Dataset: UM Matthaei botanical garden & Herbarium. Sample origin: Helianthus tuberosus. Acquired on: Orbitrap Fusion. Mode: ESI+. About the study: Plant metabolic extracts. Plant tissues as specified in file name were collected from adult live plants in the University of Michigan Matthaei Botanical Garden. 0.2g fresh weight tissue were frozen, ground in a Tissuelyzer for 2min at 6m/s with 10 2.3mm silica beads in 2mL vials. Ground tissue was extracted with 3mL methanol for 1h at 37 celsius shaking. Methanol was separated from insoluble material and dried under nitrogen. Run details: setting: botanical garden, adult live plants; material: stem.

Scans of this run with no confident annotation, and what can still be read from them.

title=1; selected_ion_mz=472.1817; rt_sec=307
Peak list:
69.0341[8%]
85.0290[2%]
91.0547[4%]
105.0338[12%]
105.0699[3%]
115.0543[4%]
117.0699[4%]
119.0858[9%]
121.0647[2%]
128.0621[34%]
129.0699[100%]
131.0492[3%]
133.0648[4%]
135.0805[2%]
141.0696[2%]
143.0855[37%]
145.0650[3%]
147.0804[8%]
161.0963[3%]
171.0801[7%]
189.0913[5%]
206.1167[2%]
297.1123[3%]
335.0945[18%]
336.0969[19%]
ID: Ion formula probably C19H31NNaO11+. Another ion of the same compound would help confirm this.
Peak formulas, by exact mass: 69.0341: C4H5O+; 105.0338: C7H5O+; 119.0858: C9H11+; 128.0621: C10H8+•; 129.0699: C10H9+; 143.0855: C11H11+; 147.0804: C10H11O+; 171.0801: C12H11O+; 189.0913: C12H13O2+; 335.0945: C11H20NaO10+

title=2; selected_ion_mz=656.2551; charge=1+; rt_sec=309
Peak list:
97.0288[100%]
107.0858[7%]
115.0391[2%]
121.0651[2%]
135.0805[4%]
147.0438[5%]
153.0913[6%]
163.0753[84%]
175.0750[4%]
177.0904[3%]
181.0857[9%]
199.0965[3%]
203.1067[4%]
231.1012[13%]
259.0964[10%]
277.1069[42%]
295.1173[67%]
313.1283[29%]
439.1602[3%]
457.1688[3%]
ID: Ion formula probably C30H42NO15+.
Peak formulas, by exact mass: 97.0288: C5H5O2+; 107.0858: C8H11+; 147.0438: C9H7O2+; 153.0913: C9H13O2+; 163.0753: C10H11O2+; 181.0857: C10H13O3+; 231.1012: C14H15O3+; 259.0964: C15H15O4+; 277.1069: C15H17O5+; 295.1173: C15H19O6+; 313.1283: C15H21O7+

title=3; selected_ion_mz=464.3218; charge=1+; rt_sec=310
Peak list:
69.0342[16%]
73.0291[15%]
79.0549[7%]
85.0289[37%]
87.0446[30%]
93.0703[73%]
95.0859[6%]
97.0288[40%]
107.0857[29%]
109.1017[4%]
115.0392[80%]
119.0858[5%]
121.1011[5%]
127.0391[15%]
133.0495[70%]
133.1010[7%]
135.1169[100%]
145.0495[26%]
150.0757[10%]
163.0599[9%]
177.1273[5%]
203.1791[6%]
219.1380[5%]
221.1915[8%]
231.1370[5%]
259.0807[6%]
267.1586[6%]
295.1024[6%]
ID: Likely formula C23H42O8 ([M+NH4]+, ion C23H46NO8+).
Peak formulas, by exact mass: 69.0342: C4H5O+; 73.0291: C3H5O2+; 79.0549: C6H7+; 85.0289: C4H5O2+; 87.0446: C4H7O2+; 93.0703: C7H9+; 95.0859: C7H11+; 97.0288: C5H5O2+; 107.0857: C8H11+; 109.1017: C8H13+; 115.0392: C5H7O3+; 119.0858: C9H11+; 121.1011: C9H13+; 127.0391: C6H7O3+; 133.0495: C5H9O4+; 133.1010: C10H13+; 135.1169: C10H15+; 145.0495: C6H9O4+; 150.0757: C5H12NO4+; 163.0599: C6H11O5+; 177.1273: C12H17O+; 203.1791: C15H23+; 219.1380: C14H19O2+; 221.1915: C15H25O+

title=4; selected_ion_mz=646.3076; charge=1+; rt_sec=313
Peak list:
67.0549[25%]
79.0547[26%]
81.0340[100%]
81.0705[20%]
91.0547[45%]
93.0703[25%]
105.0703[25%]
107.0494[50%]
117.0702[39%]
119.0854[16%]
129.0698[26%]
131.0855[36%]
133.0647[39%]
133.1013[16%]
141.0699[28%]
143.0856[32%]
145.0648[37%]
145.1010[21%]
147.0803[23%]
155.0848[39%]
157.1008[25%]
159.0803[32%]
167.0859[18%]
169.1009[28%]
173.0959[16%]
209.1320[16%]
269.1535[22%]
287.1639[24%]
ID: Likely formula C30H44O14 ([M+NH4]+, ion C30H48NO14+).
Peak formulas, by exact mass: 67.0549: C5H7+; 79.0547: C6H7+; 81.0340: C5H5O+; 81.0705: C6H9+; 91.0547: C7H7+; 93.0703: C7H9+; 105.0703: C8H9+; 107.0494: C7H7O+; 117.0702: C9H9+; 119.0854: C9H11+; 129.0698: C10H9+; 131.0855: C10H11+; 133.0647: C9H9O+; 133.1013: C10H13+; 141.0699: C11H9+; 143.0856: C11H11+; 145.0648: C10H9O+; 145.1010: C11H13+; 147.0803: C10H11O+; 157.1008: C12H13+; 159.0803: C11H11O+; 167.0859: C13H11+; 169.1009: C13H13+; 173.0959: C12H13O+; 209.1320: C16H17+; 269.1535: C18H21O2+; 287.1639: C18H23O3+

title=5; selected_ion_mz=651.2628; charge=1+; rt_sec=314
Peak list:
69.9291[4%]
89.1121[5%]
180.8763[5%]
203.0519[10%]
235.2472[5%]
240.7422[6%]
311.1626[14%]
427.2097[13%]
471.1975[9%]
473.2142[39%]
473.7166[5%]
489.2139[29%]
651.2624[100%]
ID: Likely formula C30H44O14 ([M+Na]+, ion C30H44NaO14+). Another ion of the same compound would help confirm this.
Peak formulas, by exact mass: 311.1626: C18H24NaO3+; 427.2097: C23H32NaO6+; 473.2142: C24H34NaO8+; 489.2139: C26H33O9+; 651.2624: precursor

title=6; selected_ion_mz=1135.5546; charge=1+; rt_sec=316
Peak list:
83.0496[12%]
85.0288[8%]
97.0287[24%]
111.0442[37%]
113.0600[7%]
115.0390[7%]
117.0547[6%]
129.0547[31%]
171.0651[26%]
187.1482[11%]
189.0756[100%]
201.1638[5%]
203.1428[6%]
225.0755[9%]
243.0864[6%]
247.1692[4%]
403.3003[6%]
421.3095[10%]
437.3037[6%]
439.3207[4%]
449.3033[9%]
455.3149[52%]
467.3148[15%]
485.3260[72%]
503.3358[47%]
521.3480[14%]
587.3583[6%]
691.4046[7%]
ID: [M+H]+ of C54H86O25; a weak lead is CC(=O)OC1C(O)C(OC2C(OC(=O)C34CCC(C)(C)CC3C3=CCC5C6(C)CC(O)C(OC7OC(CO)C(O)C(O)C7O)C(CO)(CO)C6CCC5(C)C3(C)CC4O)OCC(O)C2O)OC(C)C1OC1OCC(O)C(O)C1O or something close to it. Class: Prenol lipids.
Peak formulas, by exact mass: 83.0496: C5H7O+; 85.0288: C4H5O2+; 97.0287: C5H5O2+; 111.0442: C6H7O2+; 113.0600: C6H9O2+; 115.0390: C5H7O3+; 117.0547: C5H9O3+; 129.0547: C6H9O3+; 171.0651: C8H11O4+; 187.1482: C14H19+; 189.0756: C8H13O5+; 201.1638: C15H21+; 203.1428: C14H19O+; 225.0755: C11H13O5+; 243.0864: C11H15O6+; 403.3003: C29H39O+; 421.3095: C29H41O2+; 439.3207: C29H43O3+; 455.3149: C29H43O4+; 467.3148: C30H43O4+; 485.3260: C30H45O5+; 503.3358: C30H47O6+; 691.4046: C38H59O11+

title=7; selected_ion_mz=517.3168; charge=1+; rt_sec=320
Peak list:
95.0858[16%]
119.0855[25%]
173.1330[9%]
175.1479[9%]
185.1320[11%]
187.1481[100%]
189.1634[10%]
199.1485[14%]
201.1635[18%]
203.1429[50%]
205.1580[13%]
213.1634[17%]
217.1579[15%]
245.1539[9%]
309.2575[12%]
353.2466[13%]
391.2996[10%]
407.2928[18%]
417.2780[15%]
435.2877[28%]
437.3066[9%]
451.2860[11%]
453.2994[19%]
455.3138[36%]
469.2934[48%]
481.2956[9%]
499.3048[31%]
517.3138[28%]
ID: Likely formula C30H44O7 ([M+H]+, ion C30H45O7+).
Peak formulas, by exact mass: 95.0858: C7H11+; 119.0855: C9H11+; 173.1330: C13H17+; 175.1479: C13H19+; 185.1320: C14H17+; 187.1481: C14H19+; 189.1634: C14H21+; 199.1485: C15H19+; 201.1635: C15H21+; 203.1429: C14H19O+; 213.1634: C16H21+; 245.1539: C16H21O2+; 309.2575: C23H33+; 353.2466: C24H33O2+; 391.2996: C28H39O+; 417.2780: C29H37O2+; 437.3066: C29H41O3+; 451.2860: C29H39O4+; 453.2994: C29H41O4+; 481.2956: C30H41O5+; 499.3048: C30H43O6+; 517.3138: precursor

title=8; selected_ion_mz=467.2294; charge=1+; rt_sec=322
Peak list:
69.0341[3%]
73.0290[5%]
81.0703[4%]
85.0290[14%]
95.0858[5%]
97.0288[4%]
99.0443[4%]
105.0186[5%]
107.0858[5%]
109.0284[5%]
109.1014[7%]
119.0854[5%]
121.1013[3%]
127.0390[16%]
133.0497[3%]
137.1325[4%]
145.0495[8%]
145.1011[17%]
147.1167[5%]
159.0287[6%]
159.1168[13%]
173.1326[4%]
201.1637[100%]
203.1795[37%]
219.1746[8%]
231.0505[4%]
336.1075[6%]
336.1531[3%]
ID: Ion formula probably C24H35O9+. This scan alone may not settle the call.
Peak formulas, by exact mass: 73.0290: C3H5O2+; 81.0703: C6H9+; 85.0290: C4H5O2+; 95.0858: C7H11+; 99.0443: C5H7O2+; 105.0186: C3H5O4+; 107.0858: C8H11+; 109.0284: C6H5O2+; 109.1014: C8H13+; 119.0854: C9H11+; 127.0390: C6H7O3+; 145.0495: C6H9O4+; 145.1011: C11H13+; 147.1167: C11H15+; 159.0287: C6H7O5+; 159.1168: C12H15+; 173.1326: C13H17+; 201.1637: C15H21+; 203.1795: C15H23+; 219.1746: C15H23O+

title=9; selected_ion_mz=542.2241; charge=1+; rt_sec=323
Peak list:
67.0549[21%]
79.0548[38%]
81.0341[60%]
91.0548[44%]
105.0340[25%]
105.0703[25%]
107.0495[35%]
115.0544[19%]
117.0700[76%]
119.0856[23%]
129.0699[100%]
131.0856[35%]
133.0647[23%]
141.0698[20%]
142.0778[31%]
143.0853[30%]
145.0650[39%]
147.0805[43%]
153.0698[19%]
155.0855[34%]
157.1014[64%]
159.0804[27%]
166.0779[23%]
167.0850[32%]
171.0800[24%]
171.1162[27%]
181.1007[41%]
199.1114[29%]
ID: Ion formula probably C25H36NO12+. Another ion of the same compound would help confirm this.
Peak formulas, by exact mass: 67.0549: C5H7+; 79.0548: C6H7+; 81.0341: C5H5O+; 91.0548: C7H7+; 105.0340: C7H5O+; 105.0703: C8H9+; 107.0495: C7H7O+; 115.0544: C9H7+; 117.0700: C9H9+; 119.0856: C9H11+; 129.0699: C10H9+; 131.0856: C10H11+; 133.0647: C9H9O+; 141.0698: C11H9+; 142.0778: C11H10+•; 143.0853: C11H11+; 145.0650: C10H9O+; 147.0805: C10H11O+; 153.0698: C12H9+; 155.0855: C12H11+; 157.1014: C12H13+; 159.0804: C11H11O+; 166.0779: C13H10+•; 167.0850: C13H11+; 171.0800: C12H11O+; 181.1007: C14H13+; 199.1114: C14H15O+

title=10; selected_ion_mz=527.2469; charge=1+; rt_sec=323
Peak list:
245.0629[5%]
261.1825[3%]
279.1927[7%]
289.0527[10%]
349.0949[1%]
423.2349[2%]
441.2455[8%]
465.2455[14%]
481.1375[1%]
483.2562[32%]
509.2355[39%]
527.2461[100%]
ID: Likely formula C24H40O11 ([M+Na]+, ion C24H40NaO11+).
Peak formulas, by exact mass: 245.0629: C8H14NaO7+; 261.1825: C15H26NaO2+; 279.1927: C15H28NaO3+; 289.0527: C9H14NaO9+; 423.2349: C21H36NaO7+; 441.2455: C21H38NaO8+; 465.2455: C23H38NaO8+; 483.2562: C23H40NaO9+; 509.2355: C24H38NaO10+; 527.2461: precursor

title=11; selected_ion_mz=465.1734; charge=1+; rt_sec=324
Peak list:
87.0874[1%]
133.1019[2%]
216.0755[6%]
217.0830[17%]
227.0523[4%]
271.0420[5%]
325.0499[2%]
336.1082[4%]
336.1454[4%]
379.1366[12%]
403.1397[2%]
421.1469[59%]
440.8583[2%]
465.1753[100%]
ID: Ion formula probably C23H29O10+. This scan alone may not settle the call.

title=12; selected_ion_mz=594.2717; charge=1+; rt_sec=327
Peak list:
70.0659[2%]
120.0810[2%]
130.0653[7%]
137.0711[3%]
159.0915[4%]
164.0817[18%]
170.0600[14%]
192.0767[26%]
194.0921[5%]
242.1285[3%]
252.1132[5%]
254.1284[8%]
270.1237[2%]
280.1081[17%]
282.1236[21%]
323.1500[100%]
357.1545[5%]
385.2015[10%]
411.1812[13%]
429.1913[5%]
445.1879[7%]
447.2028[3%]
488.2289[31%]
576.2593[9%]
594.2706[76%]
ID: Likely formula C34H35N5O5 ([M+H]+, ion C34H36N5O5+). Class: Carboxylic acids and derivatives.
Peak formulas, by exact mass: 130.0653: C9H8N+; 164.0817: C8H10N3O+; 170.0600: C11H8NO+; 192.0767: C9H10N3O2+; 194.0921: C9H12N3O2+; 252.1132: C15H14N3O+; 254.1284: C15H16N3O+; 280.1081: C16H14N3O2+; 282.1236: C16H16N3O2+; 323.1500: C18H19N4O2+; 411.1812: C25H23N4O2+; 429.1913: C25H25N4O3+; 445.1879: C25H25N4O4+; 488.2289: C27H30N5O4+; 576.2593: C34H34N5O4+; 594.2706: precursor

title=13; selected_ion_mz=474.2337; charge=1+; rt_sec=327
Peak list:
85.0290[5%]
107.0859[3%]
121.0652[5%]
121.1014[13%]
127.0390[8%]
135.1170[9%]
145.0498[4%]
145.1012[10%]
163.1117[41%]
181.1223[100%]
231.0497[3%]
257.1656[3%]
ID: Likely formula C22H32O10 ([M+NH4]+, ion C22H36NO10+).
Peak formulas, by exact mass: 85.0290: C4H5O2+; 121.0652: C8H9O+; 121.1014: C9H13+; 127.0390: C6H7O3+; 135.1170: C10H15+; 145.1012: C11H13+; 163.1117: C11H15O+; 181.1223: C11H17O2+

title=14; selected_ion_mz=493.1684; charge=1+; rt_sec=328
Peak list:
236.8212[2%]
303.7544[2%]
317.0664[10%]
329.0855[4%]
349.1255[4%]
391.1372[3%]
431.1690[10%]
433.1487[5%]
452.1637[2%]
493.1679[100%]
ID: Ion formula probably C22H30NaO11+. This scan alone may not settle the call.
Peak formulas, by exact mass: 329.0855: C12H18NaO9+; 349.1255: C16H22NaO7+; 391.1372: C18H24NaO8+; 431.1690: C21H28NaO8+; 433.1487: C20H26NaO9+; 493.1679: precursor

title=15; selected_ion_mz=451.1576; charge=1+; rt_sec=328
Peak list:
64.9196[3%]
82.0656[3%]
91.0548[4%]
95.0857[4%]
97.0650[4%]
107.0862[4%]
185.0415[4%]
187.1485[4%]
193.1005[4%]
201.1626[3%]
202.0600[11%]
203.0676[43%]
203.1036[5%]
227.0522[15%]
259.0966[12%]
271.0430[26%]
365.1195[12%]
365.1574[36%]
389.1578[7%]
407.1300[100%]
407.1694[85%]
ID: Likely formula C20H28O10 ([M+Na]+, ion C20H28NaO10+). This scan alone may not settle the call.
Peak formulas, by exact mass: 97.0650: C6H9O+; 107.0862: C8H11+; 185.0415: C6H10NaO5+; 187.1485: C14H19+; 202.0600: C10H11NaO3+•; 203.0676: C10H12NaO3+; 227.0522: C8H12NaO6+; 259.0966: C15H15O4+; 271.0430: C9H12NaO8+; 365.1574: C17H26NaO7+; 389.1578: C19H26NaO7+; 407.1694: C19H28NaO8+

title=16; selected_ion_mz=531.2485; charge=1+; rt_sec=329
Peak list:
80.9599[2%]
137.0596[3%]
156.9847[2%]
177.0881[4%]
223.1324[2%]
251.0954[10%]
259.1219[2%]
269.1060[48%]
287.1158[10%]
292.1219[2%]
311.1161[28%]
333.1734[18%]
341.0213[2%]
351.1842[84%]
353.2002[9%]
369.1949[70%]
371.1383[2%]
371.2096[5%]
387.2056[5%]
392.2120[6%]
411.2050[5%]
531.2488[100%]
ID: Losses from the precursor: C6H10O5 to 369.1949, C6H12O6 to 351.1842. Ranked ion formulas (unconfirmed): C31H35N2O6+ (96% of fragment height). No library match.

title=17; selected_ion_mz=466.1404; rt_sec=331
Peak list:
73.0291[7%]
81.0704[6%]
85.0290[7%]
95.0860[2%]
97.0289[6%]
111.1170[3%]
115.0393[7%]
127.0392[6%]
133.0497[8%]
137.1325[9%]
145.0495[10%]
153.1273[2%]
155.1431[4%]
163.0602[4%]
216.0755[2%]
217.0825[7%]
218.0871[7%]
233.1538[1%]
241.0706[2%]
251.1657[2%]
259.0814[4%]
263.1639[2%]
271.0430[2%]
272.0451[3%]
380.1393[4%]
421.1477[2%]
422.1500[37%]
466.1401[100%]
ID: Losses from the precursor: CO2 to 422.1500, C3H2O3 to 380.1393. Low-mass fragments fit 137.1325 C10H17+, 115.0393 C5H7O3+, 111.1170 C8H15+, 97.0289 C5H5O2+, 95.0860 C7H11+, 85.0290 C4H5O2+, 81.0704 C6H9+, 73.0291 C3H5O2+. Formula: undetermined. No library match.

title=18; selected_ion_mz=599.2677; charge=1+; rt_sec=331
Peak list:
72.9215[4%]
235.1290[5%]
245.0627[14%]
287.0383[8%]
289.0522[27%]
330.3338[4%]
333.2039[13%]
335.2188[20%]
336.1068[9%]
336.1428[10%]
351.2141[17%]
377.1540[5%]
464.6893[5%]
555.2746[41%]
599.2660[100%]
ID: Likely formula C27H44O13 ([M+Na]+, ion C27H44NaO13+). Another ion of the same compound would help confirm this.
Peak formulas, by exact mass: 245.0627: C8H14NaO7+; 287.0383: C9H12NaO9+; 289.0522: C9H14NaO9+; 333.2039: C18H30NaO4+; 335.2188: C18H32NaO4+; 336.1068: C13H20O10+•; 351.2141: C18H32NaO5+; 599.2660: precursor

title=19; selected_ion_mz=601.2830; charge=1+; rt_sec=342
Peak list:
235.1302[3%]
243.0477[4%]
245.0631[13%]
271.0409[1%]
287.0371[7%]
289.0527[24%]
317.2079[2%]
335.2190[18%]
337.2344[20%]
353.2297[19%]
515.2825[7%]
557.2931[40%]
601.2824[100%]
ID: Likely formula C27H46O13 ([M+Na]+, ion C27H46NaO13+).
Peak formulas, by exact mass: 235.1302: C12H20NaO3+; 243.0477: C8H12NaO7+; 245.0631: C8H14NaO7+; 287.0371: C9H12NaO9+; 289.0527: C9H14NaO9+; 335.2190: C18H32NaO4+; 337.2344: C18H34NaO4+; 353.2297: C18H34NaO5+; 515.2825: C24H44NaO10+; 557.2931: C26H46NaO11+; 601.2824: precursor
